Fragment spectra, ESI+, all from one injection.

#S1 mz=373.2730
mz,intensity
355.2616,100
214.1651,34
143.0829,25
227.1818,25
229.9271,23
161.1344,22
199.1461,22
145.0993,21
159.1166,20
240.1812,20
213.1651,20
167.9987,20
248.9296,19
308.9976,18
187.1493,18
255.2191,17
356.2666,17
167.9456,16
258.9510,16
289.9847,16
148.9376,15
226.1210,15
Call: Composition C24H37O3+; not identified further. Much of the strong signal is not assigned to this ion. Observed at 410 s.

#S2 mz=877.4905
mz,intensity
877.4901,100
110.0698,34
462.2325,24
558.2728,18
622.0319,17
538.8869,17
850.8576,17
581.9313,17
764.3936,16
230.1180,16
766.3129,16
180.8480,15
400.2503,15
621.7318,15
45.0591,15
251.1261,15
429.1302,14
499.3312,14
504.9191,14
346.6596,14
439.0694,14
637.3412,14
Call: Tentative composition C38H78NaO20+. Another ion of the same compound would help confirm this. Much of the strong signal is not assigned to this ion. Observed at 271 s.

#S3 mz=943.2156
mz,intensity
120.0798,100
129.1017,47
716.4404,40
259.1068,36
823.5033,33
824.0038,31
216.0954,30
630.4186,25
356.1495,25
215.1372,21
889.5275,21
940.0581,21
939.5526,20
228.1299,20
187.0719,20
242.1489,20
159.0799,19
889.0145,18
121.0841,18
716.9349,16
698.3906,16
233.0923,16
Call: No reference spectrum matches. No confident formula. Observed at 413 s.

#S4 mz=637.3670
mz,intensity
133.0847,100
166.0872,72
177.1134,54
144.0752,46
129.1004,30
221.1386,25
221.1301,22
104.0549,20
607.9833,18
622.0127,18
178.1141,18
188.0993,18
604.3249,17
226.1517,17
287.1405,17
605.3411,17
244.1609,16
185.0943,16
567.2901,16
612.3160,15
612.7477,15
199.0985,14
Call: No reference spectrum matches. No confident formula. Neutral losses: CH4O to 605.3411. By mass alone: 144.0752 C5H10N3O2+. Observed at 303 s.

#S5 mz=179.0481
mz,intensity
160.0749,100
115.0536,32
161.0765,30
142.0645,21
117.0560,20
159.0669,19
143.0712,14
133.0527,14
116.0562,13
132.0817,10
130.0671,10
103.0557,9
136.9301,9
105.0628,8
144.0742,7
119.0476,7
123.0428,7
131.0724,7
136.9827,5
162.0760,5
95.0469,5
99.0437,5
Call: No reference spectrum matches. No confident formula. Neutral losses: HCl to 143.0712. Observed at 26 s.

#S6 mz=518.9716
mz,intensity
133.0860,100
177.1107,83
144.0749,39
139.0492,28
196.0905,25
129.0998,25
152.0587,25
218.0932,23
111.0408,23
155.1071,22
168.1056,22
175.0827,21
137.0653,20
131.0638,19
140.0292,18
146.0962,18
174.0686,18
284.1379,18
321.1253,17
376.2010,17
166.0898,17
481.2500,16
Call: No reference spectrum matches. No confident formula. By mass alone: 155.1071 C9H15O2+, 146.0962 C10H12N+. Observed at 319 s.

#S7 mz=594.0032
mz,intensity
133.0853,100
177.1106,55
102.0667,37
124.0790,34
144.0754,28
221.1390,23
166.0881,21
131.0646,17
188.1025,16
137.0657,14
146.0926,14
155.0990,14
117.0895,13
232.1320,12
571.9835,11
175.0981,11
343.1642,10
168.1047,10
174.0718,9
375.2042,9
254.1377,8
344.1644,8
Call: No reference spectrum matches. No confident formula. By mass alone: 144.0754 C5H10N3O2+. Observed at 330 s.

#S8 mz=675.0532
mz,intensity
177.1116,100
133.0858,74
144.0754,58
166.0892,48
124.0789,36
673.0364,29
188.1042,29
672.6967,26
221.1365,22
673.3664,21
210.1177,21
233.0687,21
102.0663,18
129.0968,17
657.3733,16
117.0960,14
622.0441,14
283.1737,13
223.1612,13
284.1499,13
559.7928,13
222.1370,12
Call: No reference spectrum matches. No confident formula. By mass alone: 144.0754 C5H10N3O2+. Observed at 340 s.

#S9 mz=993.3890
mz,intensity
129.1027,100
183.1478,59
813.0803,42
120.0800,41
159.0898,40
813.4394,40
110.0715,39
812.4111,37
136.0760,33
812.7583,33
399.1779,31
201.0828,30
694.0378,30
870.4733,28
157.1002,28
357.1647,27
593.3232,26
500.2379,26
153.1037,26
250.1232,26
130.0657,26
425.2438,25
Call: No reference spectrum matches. No confident formula. By mass alone: 130.0657 C9H8N+, 129.1027 C6H13N2O+. Observed at 410 s.

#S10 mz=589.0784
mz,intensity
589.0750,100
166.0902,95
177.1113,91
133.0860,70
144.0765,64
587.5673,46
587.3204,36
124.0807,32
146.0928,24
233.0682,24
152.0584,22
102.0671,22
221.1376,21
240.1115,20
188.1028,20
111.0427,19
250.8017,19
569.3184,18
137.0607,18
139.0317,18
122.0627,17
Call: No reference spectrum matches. Formula candidates: C22H25N2O13S2+ 0.08. Observed at 349 s.

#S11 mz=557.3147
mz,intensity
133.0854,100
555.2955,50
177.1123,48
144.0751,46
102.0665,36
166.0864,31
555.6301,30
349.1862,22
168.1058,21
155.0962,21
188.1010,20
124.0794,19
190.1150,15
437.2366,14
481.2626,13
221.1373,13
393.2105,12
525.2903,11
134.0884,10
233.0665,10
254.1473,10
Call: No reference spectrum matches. No confident formula. Neutral losses: CH4O to 525.2903. By mass alone: 144.0751 C5H10N3O2+. Observed at 325 s.

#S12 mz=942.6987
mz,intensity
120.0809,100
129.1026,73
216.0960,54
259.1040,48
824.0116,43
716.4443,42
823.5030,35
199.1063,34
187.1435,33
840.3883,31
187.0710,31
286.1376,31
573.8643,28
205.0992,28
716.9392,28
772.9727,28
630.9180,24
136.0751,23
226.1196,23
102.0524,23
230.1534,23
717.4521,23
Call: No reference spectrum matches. No confident formula. By mass alone: 129.1026 C6H13N2O+, 120.0809 C8H10N+. Observed at 421 s.

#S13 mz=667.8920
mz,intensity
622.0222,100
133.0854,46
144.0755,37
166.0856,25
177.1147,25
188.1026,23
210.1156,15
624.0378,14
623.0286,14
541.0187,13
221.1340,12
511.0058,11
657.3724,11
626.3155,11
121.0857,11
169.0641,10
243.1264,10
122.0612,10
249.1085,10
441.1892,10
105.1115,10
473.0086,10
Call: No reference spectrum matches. No confident formula. By mass alone: 144.0755 C5H10N3O2+, 121.0857 C5H13O3+. Observed at 306 s.

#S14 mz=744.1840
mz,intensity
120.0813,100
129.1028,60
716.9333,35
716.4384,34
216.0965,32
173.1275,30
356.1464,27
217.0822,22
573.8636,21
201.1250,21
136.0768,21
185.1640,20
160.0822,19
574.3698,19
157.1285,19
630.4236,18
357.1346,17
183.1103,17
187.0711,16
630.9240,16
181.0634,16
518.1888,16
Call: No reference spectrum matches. No confident formula. By mass alone: 129.1028 C6H13N2O+, 120.0813 C8H10N+. Observed at 415 s.

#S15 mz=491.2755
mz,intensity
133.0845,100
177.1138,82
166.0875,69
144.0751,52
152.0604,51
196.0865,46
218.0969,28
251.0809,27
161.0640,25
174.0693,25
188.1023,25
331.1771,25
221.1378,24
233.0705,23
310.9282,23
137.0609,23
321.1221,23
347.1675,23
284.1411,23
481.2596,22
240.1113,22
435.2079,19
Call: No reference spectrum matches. No confident formula. By mass alone: 144.0751 C5H10N3O2+. Observed at 314 s.

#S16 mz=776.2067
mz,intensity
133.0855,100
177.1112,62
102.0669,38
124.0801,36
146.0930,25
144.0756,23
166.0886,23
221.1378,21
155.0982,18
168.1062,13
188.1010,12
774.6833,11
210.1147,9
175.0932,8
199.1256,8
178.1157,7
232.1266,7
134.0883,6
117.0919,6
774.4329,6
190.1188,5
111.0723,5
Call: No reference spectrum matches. No confident formula. By mass alone: 144.0756 C5H10N3O2+, 117.0919 C6H13O2+. Observed at 368 s.

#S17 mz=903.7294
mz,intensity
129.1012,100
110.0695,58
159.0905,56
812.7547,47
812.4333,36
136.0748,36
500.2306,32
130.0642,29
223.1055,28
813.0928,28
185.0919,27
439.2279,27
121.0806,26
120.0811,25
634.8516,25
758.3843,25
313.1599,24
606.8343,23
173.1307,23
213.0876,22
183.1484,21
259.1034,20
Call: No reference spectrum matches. No confident formula. By mass alone: 120.0811 C8H10N+. Observed at 412 s.

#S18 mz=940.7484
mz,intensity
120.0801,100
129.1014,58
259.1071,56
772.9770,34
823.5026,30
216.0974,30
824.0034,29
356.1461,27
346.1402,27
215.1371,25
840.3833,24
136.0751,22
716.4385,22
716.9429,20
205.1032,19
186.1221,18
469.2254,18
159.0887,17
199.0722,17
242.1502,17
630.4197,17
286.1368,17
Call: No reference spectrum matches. No confident formula. By mass alone: 120.0801 C8H10N+. Observed at 416 s.

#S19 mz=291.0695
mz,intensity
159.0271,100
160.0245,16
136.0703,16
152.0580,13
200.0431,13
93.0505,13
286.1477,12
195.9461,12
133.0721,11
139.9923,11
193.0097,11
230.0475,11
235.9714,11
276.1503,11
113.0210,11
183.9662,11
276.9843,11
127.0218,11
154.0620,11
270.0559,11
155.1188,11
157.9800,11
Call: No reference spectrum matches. No confident formula. Neutral losses: C5H8O4 to 159.0271. Observed at 25 s.

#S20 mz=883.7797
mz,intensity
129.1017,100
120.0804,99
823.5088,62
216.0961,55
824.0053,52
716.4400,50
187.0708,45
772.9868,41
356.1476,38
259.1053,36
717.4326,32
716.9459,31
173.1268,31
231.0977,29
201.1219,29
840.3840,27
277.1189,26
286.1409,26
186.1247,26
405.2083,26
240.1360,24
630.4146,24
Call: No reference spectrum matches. No confident formula. By mass alone: 120.0804 C8H10N+. Observed at 404 s.

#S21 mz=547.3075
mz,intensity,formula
133.0853,100,C6H13O3+
177.1120,40,
144.0761,37,C5H10N3O2+
129.0992,34,
166.0896,31,
545.2821,27,
201.1229,24,C9H17N2O3+
213.0864,22,
188.1062,20,C12H14NO+
441.1999,19,
143.0796,18,
481.2641,18,
221.1386,17,
242.1838,17,
391.1949,17,
243.1191,16,
185.0887,16,
338.1711,16,C16H24N3O5+
347.1694,16,
405.6837,15,
287.1471,15,
254.1249,14,C10H16N5O3+
Call: Tentative composition C23H43N6O9+. This spectrum alone may not be enough to confirm it. Observed at 290 s.

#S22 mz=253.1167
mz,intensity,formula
120.0798,100,C8H10N+
166.0856,30,C9H12NO2+ loss of C3H5NO2
118.9209,13,
207.1104,12,
107.0465,12,
154.9453,10,
134.9382,10,
155.9105,10,
239.2015,9,
166.1194,9,
167.0904,9,
182.0894,9,
176.0706,8,C10H10NO2+ loss of C2H7NO2
131.0457,8,C4H7N2O3+
153.1002,8,
211.0154,8,
103.0540,8,C8H7+
141.1035,8,
110.9213,7,
146.0565,7,
162.1013,7,
164.9799,7,
Call: Tentative composition C12H17N2O4+. Observed at 46 s.

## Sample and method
Source: Homo sapiens
Mass spectrometer: maXis
Study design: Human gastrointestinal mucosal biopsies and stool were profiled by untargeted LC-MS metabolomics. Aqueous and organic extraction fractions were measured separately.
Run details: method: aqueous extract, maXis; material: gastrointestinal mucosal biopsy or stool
Study: Human dataset
Accession: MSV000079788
